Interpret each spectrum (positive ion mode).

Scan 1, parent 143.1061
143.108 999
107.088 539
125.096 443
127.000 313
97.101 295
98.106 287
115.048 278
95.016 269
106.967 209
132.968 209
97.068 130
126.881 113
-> Ion C8H15O2+, likely [M+H]+ of C8H14O2; structure open. Observed at 1.3 min.

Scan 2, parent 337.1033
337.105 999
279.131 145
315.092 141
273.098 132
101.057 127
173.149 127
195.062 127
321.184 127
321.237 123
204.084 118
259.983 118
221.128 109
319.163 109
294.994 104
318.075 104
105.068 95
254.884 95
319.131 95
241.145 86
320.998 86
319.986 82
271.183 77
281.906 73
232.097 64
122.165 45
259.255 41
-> Ion formula probably C18H18NaO5+. This ion alone may not settle the call. Observed at 0.9 min.

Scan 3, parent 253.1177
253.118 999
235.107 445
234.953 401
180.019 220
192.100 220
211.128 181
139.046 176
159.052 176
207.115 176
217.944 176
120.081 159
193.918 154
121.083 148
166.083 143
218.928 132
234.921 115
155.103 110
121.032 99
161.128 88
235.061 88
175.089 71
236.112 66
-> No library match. No confident formula. Mass differences fit H2O to 235.107, CH2O2 to 207.115. Observed at 1.1 min.

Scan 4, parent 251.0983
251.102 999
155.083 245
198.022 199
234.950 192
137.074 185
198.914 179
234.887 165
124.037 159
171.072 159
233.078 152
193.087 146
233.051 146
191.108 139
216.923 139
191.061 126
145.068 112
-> Composition C10H16N2NaO4+; not identified further. This ion alone may not settle the call. Observed at 1.4 min.

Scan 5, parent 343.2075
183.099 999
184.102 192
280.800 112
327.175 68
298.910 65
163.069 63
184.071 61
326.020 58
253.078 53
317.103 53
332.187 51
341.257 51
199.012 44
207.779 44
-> Composition C16H32NaO6+; not identified further. A better scan would help confirm this. Observed at 1.4 min.
Fragment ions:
- 327.175 C15H28NaO6+ (loss of CH4)
- 183.099 C8H16NaO3+

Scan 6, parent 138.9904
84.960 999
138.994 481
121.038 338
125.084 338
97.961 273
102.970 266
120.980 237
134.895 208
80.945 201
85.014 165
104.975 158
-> Reads as inorganic or metal-containing ion. A better scan would help confirm this. Observed at 0.8 min.

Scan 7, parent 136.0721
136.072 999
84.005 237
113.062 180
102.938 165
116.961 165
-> Ion formula probably C3H10N3O3+. A better scan would help confirm this. Observed at 1.4 min.

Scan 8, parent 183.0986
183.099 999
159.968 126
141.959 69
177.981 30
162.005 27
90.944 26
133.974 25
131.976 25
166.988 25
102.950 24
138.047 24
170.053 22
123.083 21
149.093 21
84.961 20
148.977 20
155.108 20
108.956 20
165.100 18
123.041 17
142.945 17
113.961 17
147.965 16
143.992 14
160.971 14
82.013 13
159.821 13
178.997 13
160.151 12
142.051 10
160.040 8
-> Reads as inorganic or metal-containing ion. A better scan would help confirm this. Observed at 1.3 min.

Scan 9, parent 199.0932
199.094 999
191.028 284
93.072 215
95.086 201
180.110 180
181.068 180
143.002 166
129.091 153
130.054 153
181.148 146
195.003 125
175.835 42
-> Ion formula probably C8H16NaO4+. This ion alone may not settle the call. Observed at 1.0 min.

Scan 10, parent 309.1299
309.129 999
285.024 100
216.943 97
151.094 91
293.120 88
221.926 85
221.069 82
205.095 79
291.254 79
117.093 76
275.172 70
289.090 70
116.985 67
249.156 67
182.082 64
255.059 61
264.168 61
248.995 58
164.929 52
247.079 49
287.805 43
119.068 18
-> Ion formula probably C14H22NaO6+. This ion alone may not settle the call. Observed at 1.0 min.

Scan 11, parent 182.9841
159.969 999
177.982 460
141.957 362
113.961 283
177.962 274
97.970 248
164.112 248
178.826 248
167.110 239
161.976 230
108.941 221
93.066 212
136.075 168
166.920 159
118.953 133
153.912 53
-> Reads as inorganic or metal-containing ion. A better scan would help confirm this. Observed at 1.1 min.

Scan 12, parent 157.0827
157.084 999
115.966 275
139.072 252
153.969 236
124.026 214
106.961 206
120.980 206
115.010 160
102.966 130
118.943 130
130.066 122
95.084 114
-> Ion formula probably C6H14NaO3+. This ion alone may not settle the call. Observed at 1.2 min.

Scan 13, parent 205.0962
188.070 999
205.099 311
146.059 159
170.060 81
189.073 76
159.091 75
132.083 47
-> Likely Tryptophan, NC(Cc1c[nH]c2ccccc12)C(=O)O (C11H12N2O2, [M+H]+). Likely class: Indoles and derivatives. Observed at 1.2 min.
Fragment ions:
- 205.099 precursor
- 188.070 C11H10NO2+ (loss of NH3)
- 170.060 C11H8NO+ (loss of H2O + NH3)
- 159.091 C10H11N2+ tryptophan immonium
- 146.059 C9H8NO+ (loss of C2H5NO)
Structure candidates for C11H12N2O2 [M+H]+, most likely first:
- Tryptophan, NC(Cc1c[nH]c2ccccc12)C(=O)O (0.80)
- something else (0.20)

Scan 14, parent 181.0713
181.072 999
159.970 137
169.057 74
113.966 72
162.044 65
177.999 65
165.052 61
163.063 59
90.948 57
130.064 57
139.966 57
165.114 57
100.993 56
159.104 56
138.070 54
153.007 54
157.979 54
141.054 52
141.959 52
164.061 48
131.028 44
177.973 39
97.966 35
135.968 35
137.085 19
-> Composition C7H9N4O2+; not identified further. A better scan would help confirm this. Observed at 1.0 min.

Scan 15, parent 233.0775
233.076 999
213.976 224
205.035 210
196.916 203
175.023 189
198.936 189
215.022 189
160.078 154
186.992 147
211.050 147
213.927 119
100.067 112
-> Ion formula probably C11H14NaO4+. A better scan would help confirm this. Much of the strong signal is not assigned to this ion. Observed at 1.3 min.

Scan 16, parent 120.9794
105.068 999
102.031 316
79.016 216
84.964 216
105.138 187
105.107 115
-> Reads as inorganic or metal-containing ion. A better scan would help confirm this. Observed at 0.9 min.

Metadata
Organism or sample type: Homo sapiens
MS platform: maXis
Preparation in this study: Swabs extracted in 50:50 ethanol-water, dried and resuspended with internal standards; UPLC C18 reverse phase, Maxis Impact II QTOF, positive ESI, data-dependent MS/MS.
Clinical group: healthy
Time: Week 5
Method: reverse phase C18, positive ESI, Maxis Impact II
Material: skin swab, upper back
Title: Lululemon clothes study
